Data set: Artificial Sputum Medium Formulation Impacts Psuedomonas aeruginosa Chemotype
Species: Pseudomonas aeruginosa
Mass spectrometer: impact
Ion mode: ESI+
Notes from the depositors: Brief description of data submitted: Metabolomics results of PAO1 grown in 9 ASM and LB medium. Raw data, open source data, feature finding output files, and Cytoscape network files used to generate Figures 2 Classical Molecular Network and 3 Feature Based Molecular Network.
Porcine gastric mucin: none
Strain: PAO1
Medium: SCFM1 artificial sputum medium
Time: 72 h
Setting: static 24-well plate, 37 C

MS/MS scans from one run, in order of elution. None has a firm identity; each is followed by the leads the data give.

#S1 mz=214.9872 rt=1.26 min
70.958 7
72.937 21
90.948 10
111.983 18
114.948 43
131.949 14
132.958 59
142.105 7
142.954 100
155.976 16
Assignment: Reads as inorganic or metal-containing ion.

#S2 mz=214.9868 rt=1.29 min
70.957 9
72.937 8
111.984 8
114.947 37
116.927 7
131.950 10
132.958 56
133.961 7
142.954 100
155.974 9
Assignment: Reads as inorganic or metal-containing ion.

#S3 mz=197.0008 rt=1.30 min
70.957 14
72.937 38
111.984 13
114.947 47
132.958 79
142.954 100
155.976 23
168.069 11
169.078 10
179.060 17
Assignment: Reads as inorganic or metal-containing ion.

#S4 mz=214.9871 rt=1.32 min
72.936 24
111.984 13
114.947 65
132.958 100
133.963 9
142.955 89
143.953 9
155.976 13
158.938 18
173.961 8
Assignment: Reads as inorganic or metal-containing ion.

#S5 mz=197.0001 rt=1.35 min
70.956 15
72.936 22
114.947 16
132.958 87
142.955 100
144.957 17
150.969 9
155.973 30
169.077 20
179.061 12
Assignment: Reads as inorganic or metal-containing ion.

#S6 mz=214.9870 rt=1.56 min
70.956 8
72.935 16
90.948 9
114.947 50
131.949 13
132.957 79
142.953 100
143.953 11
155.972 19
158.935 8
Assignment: Reads as inorganic or metal-containing ion.

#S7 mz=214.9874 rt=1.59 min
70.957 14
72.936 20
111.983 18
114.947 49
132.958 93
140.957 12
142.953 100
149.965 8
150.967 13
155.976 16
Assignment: Reads as inorganic or metal-containing ion.

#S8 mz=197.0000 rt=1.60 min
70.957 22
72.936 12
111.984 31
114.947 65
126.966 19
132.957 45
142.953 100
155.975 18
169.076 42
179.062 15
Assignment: Reads as inorganic or metal-containing ion.

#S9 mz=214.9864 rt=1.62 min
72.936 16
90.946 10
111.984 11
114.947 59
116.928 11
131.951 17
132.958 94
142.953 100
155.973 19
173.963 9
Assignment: Reads as inorganic or metal-containing ion.

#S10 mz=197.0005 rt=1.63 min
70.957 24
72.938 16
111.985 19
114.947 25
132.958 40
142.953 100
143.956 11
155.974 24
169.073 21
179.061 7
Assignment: Reads as inorganic or metal-containing ion.

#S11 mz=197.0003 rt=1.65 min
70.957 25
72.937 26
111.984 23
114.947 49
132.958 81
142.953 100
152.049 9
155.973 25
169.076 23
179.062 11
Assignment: Reads as inorganic or metal-containing ion.

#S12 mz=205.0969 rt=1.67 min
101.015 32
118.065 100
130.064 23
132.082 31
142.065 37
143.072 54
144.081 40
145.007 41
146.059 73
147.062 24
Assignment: Likely Tryptophan, NC(Cc1c[nH]c2ccccc12)C(=O)O (C11H12N2O2, [M+H]+). Likely class: Indoles and derivatives. A better scan would help confirm this.
Possible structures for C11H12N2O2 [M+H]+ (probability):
- Tryptophan, NC(Cc1c[nH]c2ccccc12)C(=O)O (76%)
- not listed (24%)
Annotated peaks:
- 146.059 = C9H8NO+ (C2H5NO lost)
- 144.081 = C10H10N+ (CH3NO2 lost)
- 143.072 = C10H9N+•
- 142.065 = C10H8N+ (CH5NO2 lost)
- 130.064 = C9H8N+ indolylmethyl (quinolinium)
- 118.065 = C8H8N+ (C3H5NO2 lost)

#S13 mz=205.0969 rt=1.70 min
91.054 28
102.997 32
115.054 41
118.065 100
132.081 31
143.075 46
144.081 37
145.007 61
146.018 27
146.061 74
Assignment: Ion formula C11H13N2O2+; adduct and structure open. A better scan would help confirm this.

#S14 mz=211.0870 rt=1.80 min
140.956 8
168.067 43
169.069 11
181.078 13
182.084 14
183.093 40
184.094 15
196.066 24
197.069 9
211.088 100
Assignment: Precursor loses CO to 183.093.

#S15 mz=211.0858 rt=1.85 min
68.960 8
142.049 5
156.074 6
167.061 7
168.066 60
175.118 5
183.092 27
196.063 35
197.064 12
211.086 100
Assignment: Ion formula C13H11N2O+; adduct and structure open. A better scan would help confirm this.

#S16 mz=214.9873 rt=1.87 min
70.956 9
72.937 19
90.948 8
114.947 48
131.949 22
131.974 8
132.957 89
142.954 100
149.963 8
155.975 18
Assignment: Reads as inorganic or metal-containing ion.

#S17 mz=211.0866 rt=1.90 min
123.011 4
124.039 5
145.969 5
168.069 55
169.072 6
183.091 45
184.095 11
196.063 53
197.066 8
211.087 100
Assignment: Ion C13H11N2O+, likely [M+H]+ of C13H10N2O; structure open. A better scan would help confirm this.
Possible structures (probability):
- Pyocyanin, C[n+]1c2ccccc2nc2c([O-])cccc21 as [M+H]+ (29%)
- C[n+]1c2ccccc2nc2cc(O)ccc21 as [M]+ (8%)
- not listed (63%)
Annotated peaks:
- 211.087 = precursor
- 196.063 = C12H8N2O+•
- 183.091 = C12H11N2+ (CO lost)

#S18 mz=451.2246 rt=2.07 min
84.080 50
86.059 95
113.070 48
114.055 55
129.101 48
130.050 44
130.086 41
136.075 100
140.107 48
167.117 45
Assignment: Fragments with one fitting formula: 140.107 C8H14NO+, 130.050 C5H8NO3+, 114.055 C5H8NO2+, 113.070 C5H9N2O+, 86.059 C4H8NO+, 84.080 C5H10N+. Commonly read as 84.080 (lysine or pipecolate immonium), though other structures fit. Formula candidates: C23H35N2O5S+ (score 0.23, explains 81%).

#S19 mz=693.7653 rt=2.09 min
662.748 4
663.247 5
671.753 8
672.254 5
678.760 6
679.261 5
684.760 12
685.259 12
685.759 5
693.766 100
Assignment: Unassigned.

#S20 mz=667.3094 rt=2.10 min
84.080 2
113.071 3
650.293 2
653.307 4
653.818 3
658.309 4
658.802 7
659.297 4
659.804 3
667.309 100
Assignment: Fragments with one fitting formula: 113.071 C5H9N2O+, 84.080 C5H10N+. Commonly read as 84.080 (lysine or pipecolate immonium), though other structures fit.

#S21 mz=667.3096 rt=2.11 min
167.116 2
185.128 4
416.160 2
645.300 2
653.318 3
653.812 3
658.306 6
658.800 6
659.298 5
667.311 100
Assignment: Not annotated.

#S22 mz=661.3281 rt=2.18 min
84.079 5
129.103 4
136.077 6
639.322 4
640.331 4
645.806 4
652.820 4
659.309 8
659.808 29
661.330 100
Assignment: Fragments with one fitting formula: 129.103 C6H13N2O+.

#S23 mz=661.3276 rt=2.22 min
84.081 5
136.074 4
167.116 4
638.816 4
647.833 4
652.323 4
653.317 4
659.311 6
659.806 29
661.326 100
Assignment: Fragments with one fitting formula: 84.081 C5H10N+. Commonly read as 84.081 (lysine or pipecolate immonium), though other structures fit.

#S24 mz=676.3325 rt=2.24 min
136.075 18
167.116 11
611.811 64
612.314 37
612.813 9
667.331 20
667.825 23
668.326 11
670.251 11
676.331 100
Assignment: Precursor loses CH2O2 + H2O to 612.314.

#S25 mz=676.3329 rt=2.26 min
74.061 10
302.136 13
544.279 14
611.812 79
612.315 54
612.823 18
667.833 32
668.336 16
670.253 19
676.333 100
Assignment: Precursor loses CH2O2 + H2O to 612.315.

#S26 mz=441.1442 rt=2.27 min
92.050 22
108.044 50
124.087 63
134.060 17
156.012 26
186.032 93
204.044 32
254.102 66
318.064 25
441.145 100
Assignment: Likely Cc1cc(C)nc(NS(=O)(=O)c2ccc(NC3OC(CO)C(O)C(O)C3O)cc2)n1 (C18H24N4O7S, [M+H]+). Likely class: Benzene and substituted derivatives.
Possible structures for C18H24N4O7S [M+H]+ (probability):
- Cc1cc(C)nc(NS(=O)(=O)c2ccc(NC3OC(CO)C(O)C(O)C3O)cc2)n1 (77%)
- not listed (23%)
Annotated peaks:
- 441.145 = precursor
- 318.064 = C12H16NO7S+ (C6H9N3 lost)
- 254.102 = C12H16NO5+ (C6H9N3O2S lost)
- 156.012 = C6H6NO2S+
- 134.060 = C8H8NO+
- 124.087 = C6H10N3+
- 108.044 = C6H6NO+
- 92.050 = C6H6N+

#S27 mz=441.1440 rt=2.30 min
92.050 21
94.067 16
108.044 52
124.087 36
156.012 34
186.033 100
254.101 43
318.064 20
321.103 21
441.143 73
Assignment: Likely Cc1cc(C)nc(NS(=O)(=O)c2ccc(NC3OC(CO)C(O)C(O)C3O)cc2)n1 (C18H24N4O7S, [M+H]+). Likely class: Benzene and substituted derivatives.
Possible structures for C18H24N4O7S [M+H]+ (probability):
- Cc1cc(C)nc(NS(=O)(=O)c2ccc(NC3OC(CO)C(O)C(O)C3O)cc2)n1 (75%)
- not listed (25%)
Annotated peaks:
- 441.143 = precursor
- 321.103 = C16H19NO4S+•
- 318.064 = C12H16NO7S+ (C6H9N3 lost)
- 254.101 = C12H16NO5+ (C6H9N3O2S lost)
- 124.087 = C6H10N3+
- 108.044 = C6H6NO+
- 92.050 = C6H6N+

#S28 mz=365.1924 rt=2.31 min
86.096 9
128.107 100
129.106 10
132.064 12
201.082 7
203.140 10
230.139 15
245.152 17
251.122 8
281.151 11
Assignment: Precursor loses C6H10O5 to 203.140. Fragments with one fitting formula: 132.064 C5H10NO3+, 128.107 C7H14NO+, 86.096 C5H12N+.

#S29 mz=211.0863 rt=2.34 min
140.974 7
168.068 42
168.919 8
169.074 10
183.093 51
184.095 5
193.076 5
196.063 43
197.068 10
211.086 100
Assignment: Ion formula C13H11N2O+; adduct and structure open. A better scan would help confirm this.

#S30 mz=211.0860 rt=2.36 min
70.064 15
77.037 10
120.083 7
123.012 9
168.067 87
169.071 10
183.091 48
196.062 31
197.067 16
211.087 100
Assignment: Likely Pyocyanin, C[n+]1c2ccccc2nc2c([O-])cccc21 (C13H10N2O, [M+H]+). Likely class: Diazanaphthalenes.
Possible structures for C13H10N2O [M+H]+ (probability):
- Pyocyanin, C[n+]1c2ccccc2nc2c([O-])cccc21 (86%)
- not listed (14%)
Annotated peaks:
- 211.087 = precursor
- 196.062 = C12H8N2O+•
- 183.091 = C12H11N2+ (CO lost)
- 168.067 = C11H8N2+•
- 77.037 = C6H5+ phenyl

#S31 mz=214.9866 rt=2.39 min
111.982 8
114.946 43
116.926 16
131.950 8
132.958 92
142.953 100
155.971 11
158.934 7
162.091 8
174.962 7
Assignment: Reads as inorganic or metal-containing ion.

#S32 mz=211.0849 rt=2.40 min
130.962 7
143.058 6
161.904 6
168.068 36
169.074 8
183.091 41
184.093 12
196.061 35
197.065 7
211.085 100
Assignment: Ion C13H11N2O+, likely [M+H]+ of C13H10N2O; structure open. A better scan would help confirm this.
Possible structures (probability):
- Pyocyanin, C[n+]1c2ccccc2nc2c([O-])cccc21 as [M+H]+ (35%)
- C[n+]1c2ccccc2nc2cc(O)ccc21 as [M]+ (5%)
- not listed (60%)
Annotated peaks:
- 211.085 = precursor
- 196.061 = C12H8N2O+•
- 183.091 = C12H11N2+ (CO lost)
- 168.068 = C11H8N2+•

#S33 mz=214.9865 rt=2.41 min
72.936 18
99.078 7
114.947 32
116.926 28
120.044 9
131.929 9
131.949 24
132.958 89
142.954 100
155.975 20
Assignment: Reads as inorganic or metal-containing ion.

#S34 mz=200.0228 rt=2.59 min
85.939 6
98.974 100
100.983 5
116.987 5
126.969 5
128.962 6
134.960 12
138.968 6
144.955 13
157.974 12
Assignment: Reads as inorganic or metal-containing ion.
